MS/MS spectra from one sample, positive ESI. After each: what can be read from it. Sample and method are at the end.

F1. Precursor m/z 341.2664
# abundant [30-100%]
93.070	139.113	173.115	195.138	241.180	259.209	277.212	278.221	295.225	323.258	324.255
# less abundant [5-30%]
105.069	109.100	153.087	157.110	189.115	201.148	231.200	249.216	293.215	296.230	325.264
Tentative composition C20H37O4+. Much of the strong signal is not assigned to this ion. Eluted at 307 s.

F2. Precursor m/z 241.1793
# abundant [30-100%]
177.130	195.139 [C12H19O2+ loss of C2H6O]	213.149 [C12H21O3+ loss of C2H4]	241.179 [precursor]
# less abundant [5-30%]
81.065	85.064 [C5H9O+]	97.062	99.078	125.130	133.097	149.132 [C11H17+ loss of C3H8O3]	159.116 [C12H15+ loss of C2H10O3]	160.123	167.141 [C11H19O+ loss of C3H6O2]	196.139	200.202	205.195	208.181	215.151	223.167 [C14H23O2+ loss of H2O]	223.199	224.174
C14H25O3+; most likely C14H24O3 as [M+H]+. No structure assigned. Eluted at 308 s.

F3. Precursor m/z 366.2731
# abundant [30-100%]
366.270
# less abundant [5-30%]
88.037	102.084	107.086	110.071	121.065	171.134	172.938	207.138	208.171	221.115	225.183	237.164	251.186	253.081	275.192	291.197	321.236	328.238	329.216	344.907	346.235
Low-mass fragments fit 107.086 C8H11+. Eluted at 308 s.

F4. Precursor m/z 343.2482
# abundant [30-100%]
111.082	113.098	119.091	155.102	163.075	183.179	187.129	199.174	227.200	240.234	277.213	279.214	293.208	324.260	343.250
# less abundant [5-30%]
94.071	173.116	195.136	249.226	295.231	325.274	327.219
Tentative composition C19H35O5+. A better scan would help confirm this. Much of the strong signal is not assigned to this ion. Eluted at 310 s.

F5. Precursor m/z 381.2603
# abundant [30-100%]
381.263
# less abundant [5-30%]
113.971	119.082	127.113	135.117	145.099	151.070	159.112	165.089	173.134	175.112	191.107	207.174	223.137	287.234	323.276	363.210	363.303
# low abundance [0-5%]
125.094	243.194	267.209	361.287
Tentative composition C22H37O5+. A better scan would help confirm this. Eluted at 310 s.

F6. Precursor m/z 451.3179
# abundant [30-100%]
268.262 [C17H34NO+]	451.318 [precursor]
# less abundant [5-30%]
159.117 [C12H15+]	269.268
# low abundance [0-5%]
183.099	203.168	210.115	211.204 [C14H27O+]	257.198	431.306	433.282	436.311	449.274
Tentatively CCCCCCCCCCCCCC(=O)NCCC[N+](C)(C)CC(O)CS(=O)(=O)[O-] or a related isomer (C22H46N2O5S, [M+H]+). A better scan would help confirm this. Eluted at 310 s.
Structure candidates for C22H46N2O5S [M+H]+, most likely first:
0.62 CCCCCCCCCCCCCC(=O)NCCC[N+](C)(C)CC(O)CS(=O)(=O)[O-]
0.38 other

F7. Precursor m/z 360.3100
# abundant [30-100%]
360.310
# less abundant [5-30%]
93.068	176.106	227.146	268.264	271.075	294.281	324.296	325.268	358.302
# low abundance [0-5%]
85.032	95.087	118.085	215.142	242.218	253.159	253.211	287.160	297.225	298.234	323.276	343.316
Tentative composition C20H42NO4+. A better scan would help confirm this. Eluted at 315 s.

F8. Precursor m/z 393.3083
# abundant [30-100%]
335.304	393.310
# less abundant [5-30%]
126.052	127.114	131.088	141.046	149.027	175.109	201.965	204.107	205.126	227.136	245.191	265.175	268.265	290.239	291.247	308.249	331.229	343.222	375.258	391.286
Tentative composition C21H42N2NaO3+. A better scan would help confirm this. Eluted at 315 s.

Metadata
Organism or sample type: Homo sapiens
Instrument: maXis
Preparation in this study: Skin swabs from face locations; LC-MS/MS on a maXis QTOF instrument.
Time: day 1, 24 hours after first use
Material: facial skin swab
Treatment: Colgate facial cleanser
Project: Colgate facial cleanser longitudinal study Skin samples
